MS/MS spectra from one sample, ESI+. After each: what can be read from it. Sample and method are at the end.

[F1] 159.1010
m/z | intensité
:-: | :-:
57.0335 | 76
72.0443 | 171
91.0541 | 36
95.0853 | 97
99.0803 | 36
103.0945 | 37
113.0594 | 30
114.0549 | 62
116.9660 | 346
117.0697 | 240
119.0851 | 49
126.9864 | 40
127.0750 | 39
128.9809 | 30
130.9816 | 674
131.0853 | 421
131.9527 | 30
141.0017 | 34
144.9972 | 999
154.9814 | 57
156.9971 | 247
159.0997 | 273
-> Best ion formula, uncertain: C8H15O3+. This ion alone may not settle the call. It comes off at 384 s.

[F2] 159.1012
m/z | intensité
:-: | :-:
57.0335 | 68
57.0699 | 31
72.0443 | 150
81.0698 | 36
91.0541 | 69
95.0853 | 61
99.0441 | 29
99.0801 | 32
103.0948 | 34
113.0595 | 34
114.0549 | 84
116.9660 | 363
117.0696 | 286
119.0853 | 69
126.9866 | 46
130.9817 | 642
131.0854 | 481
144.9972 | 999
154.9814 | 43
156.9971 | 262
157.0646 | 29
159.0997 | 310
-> Best ion formula, uncertain: C8H15O3+. This ion alone may not settle the call. It comes off at 467 s.

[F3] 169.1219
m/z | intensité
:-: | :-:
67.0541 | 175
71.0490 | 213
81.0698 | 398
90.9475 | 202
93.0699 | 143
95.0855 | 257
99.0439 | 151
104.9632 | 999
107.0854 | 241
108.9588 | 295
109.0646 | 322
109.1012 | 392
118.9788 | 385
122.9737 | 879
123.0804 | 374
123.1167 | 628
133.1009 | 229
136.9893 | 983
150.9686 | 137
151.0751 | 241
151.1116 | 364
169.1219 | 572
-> Neutral losses: H2O to 151.1116, CH2O2 to 123.1167, C2H6O to 123.0804, C2H4O2 to 109.1012. Ion C10H17O2+, likely [M+H]+ of C10H16O2; structure open. Estimated probability 0.75. It comes off at 516 s.

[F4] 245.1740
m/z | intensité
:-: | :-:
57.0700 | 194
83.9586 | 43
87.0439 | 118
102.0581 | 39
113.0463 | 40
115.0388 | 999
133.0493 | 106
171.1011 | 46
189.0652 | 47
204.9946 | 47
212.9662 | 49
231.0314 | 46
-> Ion C13H25O4+, likely [M+H]+ of C13H24O4; structure open. Class: Fatty Acyls. Estimated probability 0.79. It comes off at 414 s.

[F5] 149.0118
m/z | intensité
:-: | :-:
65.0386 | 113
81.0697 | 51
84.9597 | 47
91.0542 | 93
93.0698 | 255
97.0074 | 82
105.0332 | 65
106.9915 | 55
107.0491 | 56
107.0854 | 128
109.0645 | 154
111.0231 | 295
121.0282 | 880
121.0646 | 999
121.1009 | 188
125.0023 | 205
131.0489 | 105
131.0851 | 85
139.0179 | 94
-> No formula scored well. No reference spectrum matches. It comes off at 355 s.

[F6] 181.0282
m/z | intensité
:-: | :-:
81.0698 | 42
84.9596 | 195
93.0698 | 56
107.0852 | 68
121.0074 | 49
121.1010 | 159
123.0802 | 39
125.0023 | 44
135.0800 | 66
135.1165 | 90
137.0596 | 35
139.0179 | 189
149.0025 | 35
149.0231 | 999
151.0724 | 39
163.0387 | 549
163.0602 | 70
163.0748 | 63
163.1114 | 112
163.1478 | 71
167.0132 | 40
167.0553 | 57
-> Neutral losses: C2H2O to 139.0179. No formula scored well. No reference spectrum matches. It comes off at 526 s.

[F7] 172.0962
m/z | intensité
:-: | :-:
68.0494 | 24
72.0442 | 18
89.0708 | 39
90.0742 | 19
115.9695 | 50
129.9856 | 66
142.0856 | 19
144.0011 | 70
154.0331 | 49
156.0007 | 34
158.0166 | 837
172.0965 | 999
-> Ion formula C8H14NO3+; adduct and structure open. Possibly formed in the source. It comes off at 483 s.

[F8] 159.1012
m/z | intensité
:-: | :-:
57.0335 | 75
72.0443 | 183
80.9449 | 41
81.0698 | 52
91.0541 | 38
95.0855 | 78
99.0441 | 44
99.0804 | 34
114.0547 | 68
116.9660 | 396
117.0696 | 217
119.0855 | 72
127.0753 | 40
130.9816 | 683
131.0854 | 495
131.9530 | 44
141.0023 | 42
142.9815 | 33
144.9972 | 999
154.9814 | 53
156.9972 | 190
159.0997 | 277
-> Best ion formula, uncertain: C8H15O3+. This ion alone may not settle the call. It comes off at 426 s.

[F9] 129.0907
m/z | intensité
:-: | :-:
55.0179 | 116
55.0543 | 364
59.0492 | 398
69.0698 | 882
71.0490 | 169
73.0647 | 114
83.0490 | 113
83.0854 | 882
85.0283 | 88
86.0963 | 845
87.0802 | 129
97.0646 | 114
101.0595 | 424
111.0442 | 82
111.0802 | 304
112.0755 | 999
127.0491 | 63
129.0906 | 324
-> Neutral losses: H2O to 111.0802, C2H4 to 101.0595, CH2O2 to 83.0854, C2H4O2 to 69.0698. By mass alone: 83.0854 C6H11+, 69.0698 C5H9+, 59.0492 C3H7O+. No formula scored well. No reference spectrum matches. It comes off at 475 s.

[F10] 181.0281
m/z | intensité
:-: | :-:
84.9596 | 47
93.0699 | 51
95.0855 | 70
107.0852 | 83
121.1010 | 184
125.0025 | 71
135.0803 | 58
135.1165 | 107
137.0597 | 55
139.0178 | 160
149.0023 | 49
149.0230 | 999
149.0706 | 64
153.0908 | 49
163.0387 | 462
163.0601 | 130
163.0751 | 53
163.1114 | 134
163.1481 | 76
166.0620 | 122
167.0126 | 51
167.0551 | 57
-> Neutral losses: C2H2O to 139.0178. No formula scored well. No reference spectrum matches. It comes off at 470 s.

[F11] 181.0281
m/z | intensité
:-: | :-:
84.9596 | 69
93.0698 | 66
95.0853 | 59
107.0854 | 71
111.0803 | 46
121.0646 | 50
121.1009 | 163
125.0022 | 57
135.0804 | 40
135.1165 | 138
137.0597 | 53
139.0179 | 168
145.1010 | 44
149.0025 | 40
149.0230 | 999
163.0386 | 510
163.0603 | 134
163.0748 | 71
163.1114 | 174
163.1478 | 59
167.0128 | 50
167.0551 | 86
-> Neutral losses: C2H2O to 139.0179. No formula scored well. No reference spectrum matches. It comes off at 390 s.

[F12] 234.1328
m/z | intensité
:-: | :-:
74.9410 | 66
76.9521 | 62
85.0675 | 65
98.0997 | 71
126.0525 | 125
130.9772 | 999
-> Best ion formula, uncertain: C10H20NO5+. This ion alone may not settle the call. It comes off at 496 s.

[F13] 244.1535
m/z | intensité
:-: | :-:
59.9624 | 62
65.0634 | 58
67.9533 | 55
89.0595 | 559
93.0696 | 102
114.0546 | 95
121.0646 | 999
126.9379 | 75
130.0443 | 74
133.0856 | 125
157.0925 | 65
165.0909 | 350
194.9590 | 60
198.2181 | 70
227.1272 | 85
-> Main product ions: 227.1272 C12H19O4+, 165.0909 C10H13O2+, 133.0856 C6H13O3+, 121.0646 C8H9O+, 93.0696 C7H9+, 89.0595 C4H9O2+. Tentatively 2-[2-(2-phenoxyethoxy)ethoxy]ethanol, OCCOCCOCCOc1ccccc1 (C12H18O4, [M+NH4]+). Class: Phenol ethers. Estimated probability 0.60. It comes off at 500 s.
Possible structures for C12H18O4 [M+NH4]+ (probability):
2-[2-(2-phenoxyethoxy)ethoxy]ethanol, OCCOCCOCCOc1ccccc1, p=0.60
other, p=0.40

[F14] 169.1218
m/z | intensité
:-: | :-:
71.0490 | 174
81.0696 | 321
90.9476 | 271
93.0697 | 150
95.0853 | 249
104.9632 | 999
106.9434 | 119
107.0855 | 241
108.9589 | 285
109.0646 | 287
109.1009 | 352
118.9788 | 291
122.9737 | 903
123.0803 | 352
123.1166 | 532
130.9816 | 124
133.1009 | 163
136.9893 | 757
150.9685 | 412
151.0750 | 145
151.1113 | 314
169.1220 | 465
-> Neutral losses: H2O to 151.1113, CH2O2 to 123.1166, C2H6O to 123.0803, C2H4O2 to 109.1009. Assigned ions: 123.1166 C9H15+, 123.0803 C8H11O+, 109.1009 C8H13+, 81.0696 C6H9+. Ion C10H17O2+, likely [M+H]+ of C10H16O2; structure open. It comes off at 389 s.

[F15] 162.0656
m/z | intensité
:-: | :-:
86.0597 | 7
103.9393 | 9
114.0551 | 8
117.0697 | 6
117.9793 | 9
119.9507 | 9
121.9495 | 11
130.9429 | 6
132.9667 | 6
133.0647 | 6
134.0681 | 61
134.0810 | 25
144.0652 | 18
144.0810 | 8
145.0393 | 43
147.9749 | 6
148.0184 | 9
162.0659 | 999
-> Neutral losses: NH3 to 145.0393. Ion formula C8H8N3O+; adduct and structure open. A better scan would help confirm this. It comes off at 460 s.

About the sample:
Acquired on: Q Exactive HF
This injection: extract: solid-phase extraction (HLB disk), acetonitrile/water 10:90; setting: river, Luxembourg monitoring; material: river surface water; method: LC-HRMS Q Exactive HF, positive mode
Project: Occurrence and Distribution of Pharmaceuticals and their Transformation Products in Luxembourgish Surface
